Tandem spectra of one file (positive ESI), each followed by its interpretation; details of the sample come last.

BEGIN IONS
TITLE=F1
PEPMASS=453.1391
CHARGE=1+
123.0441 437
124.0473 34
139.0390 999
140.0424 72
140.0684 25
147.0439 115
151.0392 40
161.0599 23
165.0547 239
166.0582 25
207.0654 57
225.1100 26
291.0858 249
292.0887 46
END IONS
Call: [M+H]+ of C21H24O11; a weak lead is Catechin 7-O-glucopyranoside, OCC1OC(Oc2cc(O)c3c(c2)OC(c2ccc(O)c(O)c2)C(O)C3)C(O)C(O)C1O or something close to it. Class: Flavonoids. Confidence 0.50. Retention 45 s.
Fragment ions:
- 123.0441 C7H7O2+
- 139.0390 C7H7O3+
- 147.0439 C9H7O2+
- 151.0392 C8H7O3+
- 165.0547 C9H9O3+
- 207.0654 C11H11O4+
- 291.0858 C15H15O6+
Candidates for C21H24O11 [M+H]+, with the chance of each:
- Catechin 7-O-glucopyranoside, OCC1OC(Oc2cc(O)c3c(c2)OC(c2ccc(O)c(O)c2)C(O)C3)C(O)C(O)C1O: 0.50
- Catechin-5-O-glucoside, OCC1OC(Oc2cc(O)cc3c2CC(O)C(c2ccc(O)c(O)c2)O3)C(O)C(O)C1O: 0.17
- Catechin 4'-O-glucopyranoside, OCC1OC(Oc2ccc(C3Oc4cc(O)cc(O)c4CC3O)cc2O)C(O)C(O)C1O: 0.07
- Catechin 3'-glucoside, OCC1OC(Oc2cc(C3Oc4cc(O)cc(O)c4CC3O)ccc2O)C(O)C(O)C1O: 0.05
- other: 0.21

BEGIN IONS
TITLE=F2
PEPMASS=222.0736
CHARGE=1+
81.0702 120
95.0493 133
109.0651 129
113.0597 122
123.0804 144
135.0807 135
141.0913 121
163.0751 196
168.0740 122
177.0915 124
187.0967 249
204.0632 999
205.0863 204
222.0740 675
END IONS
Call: Likely formula C9H13NO4 ([M+Na]+, ion C9H13NNaO4+). Confidence 0.77. Retention 49 s.
Fragment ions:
- 81.0702 C6H9+
- 95.0493 C6H7O+
- 109.0651 C7H9O+
- 113.0597 C6H9O2+
- 135.0807 C9H11O+
- 141.0913 C8H13O2+
- 204.0632 C9H11NNaO3+
- 222.0740 precursor

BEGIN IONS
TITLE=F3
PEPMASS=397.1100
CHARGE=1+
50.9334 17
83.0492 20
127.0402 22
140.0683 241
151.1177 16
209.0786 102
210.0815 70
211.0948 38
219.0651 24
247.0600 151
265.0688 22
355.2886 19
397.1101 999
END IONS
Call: Composition C16H22NaO10+; not identified further. A better scan would help confirm this. Confidence 0.91. Retention 45 s.
Fragment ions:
- 83.0492 C5H7O+
- 209.0786 C9H14NaO4+
- 211.0948 C9H16NaO4+
- 219.0651 C12H11O4+
- 247.0600 C13H11O5+
- 265.0688 C11H14NaO6+
- 397.1101 precursor

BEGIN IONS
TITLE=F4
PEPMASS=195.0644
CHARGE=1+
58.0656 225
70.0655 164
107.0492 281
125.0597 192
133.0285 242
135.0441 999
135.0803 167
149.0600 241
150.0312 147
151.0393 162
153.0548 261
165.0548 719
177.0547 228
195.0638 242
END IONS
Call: Losses from the precursor: CH2O to 165.0548, C2H2O to 153.0548, CH2O2 to 149.0600, C2H4O2 to 135.0441. Small ions: 153.0548 C8H9O3+, 125.0597 C7H9O2+, 107.0492 C7H7O+, 58.0656 C3H8N+. Retention 50 s.

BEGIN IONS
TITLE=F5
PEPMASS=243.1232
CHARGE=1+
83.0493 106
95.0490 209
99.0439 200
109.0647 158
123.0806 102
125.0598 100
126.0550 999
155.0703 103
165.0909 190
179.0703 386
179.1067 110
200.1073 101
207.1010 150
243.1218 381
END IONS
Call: Ion formula probably C12H19O5+. Confidence 0.79. Retention 47 s.
Fragment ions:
- 83.0493 C5H7O+
- 95.0490 C6H7O+
- 99.0439 C5H7O2+
- 109.0647 C7H9O+
- 125.0598 C7H9O2+
- 155.0703 C8H11O3+
- 165.0909 C10H13O2+
- 179.0703 C10H11O3+
- 179.1067 C11H15O2+
- 207.1010 C12H15O3+
- 243.1218 precursor

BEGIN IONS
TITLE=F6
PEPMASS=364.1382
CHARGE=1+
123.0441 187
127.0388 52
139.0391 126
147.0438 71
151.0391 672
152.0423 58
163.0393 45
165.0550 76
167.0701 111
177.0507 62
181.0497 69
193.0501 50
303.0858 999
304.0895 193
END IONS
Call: Ion formula probably C18H22NO7+. Confidence 0.53. Retention 46 s.
Fragment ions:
- 123.0441 C7H7O2+
- 127.0388 C6H7O3+
- 139.0391 C7H7O3+
- 147.0438 C9H7O2+
- 151.0391 C8H7O3+
- 163.0393 C9H7O3+
- 165.0550 C9H9O3+
- 167.0701 C9H11O3+
- 181.0497 C9H9O4+
- 193.0501 C10H9O4+
- 303.0858 C16H15O6+

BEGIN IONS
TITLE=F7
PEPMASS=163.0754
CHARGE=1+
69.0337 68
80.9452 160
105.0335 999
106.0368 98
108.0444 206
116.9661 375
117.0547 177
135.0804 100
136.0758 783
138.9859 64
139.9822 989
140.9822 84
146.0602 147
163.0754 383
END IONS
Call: Composition C10H11O2+; not identified further. May be an in-source fragment. Much of the strong signal is not assigned to this ion. Retention 47 s.

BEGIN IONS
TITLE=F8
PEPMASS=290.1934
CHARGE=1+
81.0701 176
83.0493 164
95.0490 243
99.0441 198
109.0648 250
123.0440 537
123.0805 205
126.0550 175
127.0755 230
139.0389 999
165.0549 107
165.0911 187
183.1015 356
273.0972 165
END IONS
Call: Small ions: 83.0493 C5H7O+, 81.0701 C6H9+. Retention 48 s.

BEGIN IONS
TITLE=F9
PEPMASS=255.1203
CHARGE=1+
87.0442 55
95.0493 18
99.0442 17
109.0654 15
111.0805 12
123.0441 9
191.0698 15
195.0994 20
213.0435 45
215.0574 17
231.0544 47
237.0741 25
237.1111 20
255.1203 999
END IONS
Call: Likely formula C11H20O5 ([M+Na]+, ion C11H20NaO5+). A better scan would help confirm this. Confidence 0.77. Retention 44 s.
Fragment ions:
- 87.0442 C4H7O2+
- 95.0493 C6H7O+
- 99.0442 C5H7O2+
- 109.0654 C7H9O+
- 111.0805 C7H11O+
- 123.0441 C7H7O2+
- 195.0994 C9H16NaO3+
- 237.1111 C11H18NaO4+
- 255.1203 precursor

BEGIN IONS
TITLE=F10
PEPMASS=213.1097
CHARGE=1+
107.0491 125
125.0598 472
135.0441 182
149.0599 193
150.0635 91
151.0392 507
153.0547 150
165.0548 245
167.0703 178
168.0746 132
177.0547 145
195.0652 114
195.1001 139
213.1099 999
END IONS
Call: Ion formula probably C9H18NaO4+. This spectrum alone may not be enough to confirm it. Retention 48 s.

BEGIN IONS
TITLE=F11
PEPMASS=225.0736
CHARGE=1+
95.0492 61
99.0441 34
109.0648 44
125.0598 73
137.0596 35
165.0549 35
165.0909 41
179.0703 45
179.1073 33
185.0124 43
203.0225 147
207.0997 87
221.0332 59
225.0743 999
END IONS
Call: Likely formula C9H14O5 ([M+Na]+, ion C9H14NaO5+). A better scan would help confirm this. Confidence 0.73. Retention 49 s.
Fragment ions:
- 95.0492 C6H7O+
- 99.0441 C5H7O2+
- 109.0648 C7H9O+
- 125.0598 C7H9O2+
- 137.0596 C8H9O2+
- 165.0549 C9H9O3+
- 225.0743 precursor

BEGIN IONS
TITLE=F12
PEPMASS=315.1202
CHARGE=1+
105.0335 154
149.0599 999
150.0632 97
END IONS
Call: Ion formula probably C16H20NaO5+. May be an in-source fragment. Confidence 0.59. Retention 48 s.
Fragment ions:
- 105.0335 C7H5O+
- 149.0599 C9H9O2+

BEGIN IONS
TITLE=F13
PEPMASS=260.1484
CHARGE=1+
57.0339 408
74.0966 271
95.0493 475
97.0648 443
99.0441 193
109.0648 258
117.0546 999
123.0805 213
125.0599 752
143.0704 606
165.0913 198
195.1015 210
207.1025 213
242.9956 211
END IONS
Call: Ion formula probably C12H22NO5+. Confidence 0.83. Retention 48 s.
Fragment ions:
- 57.0339 C3H5O+
- 95.0493 C6H7O+
- 97.0648 C6H9O+
- 99.0441 C5H7O2+
- 109.0648 C7H9O+
- 117.0546 C5H9O3+
- 125.0599 C7H9O2+
- 143.0704 C7H11O3+
- 165.0913 C10H13O2+
- 195.1015 C11H15O3+
- 207.1025 C12H15O3+

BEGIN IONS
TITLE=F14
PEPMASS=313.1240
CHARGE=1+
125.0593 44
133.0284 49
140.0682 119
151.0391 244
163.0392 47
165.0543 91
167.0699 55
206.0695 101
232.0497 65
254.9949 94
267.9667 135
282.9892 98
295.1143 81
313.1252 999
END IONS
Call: Losses from the precursor: H2O to 295.1143. Retention 50 s.

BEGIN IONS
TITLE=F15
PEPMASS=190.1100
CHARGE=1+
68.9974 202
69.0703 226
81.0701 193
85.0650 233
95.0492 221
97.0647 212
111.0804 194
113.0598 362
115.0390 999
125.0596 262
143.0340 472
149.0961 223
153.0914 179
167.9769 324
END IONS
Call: Small ions: 149.0961 C10H13O+, 81.0701 C6H9+, 69.0703 C5H9+. Retention 46 s.

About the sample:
Organism or sample type: Homo sapiens
MS platform: Q Exactive
Study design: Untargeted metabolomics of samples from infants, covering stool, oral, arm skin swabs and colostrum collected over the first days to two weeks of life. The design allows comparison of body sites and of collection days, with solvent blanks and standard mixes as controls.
Run details: material: oral cavity swab; extract: ethanol-water (9:1); method: C18 reverse phase, positive ESI, Q Exactive; time: day 14
Accession: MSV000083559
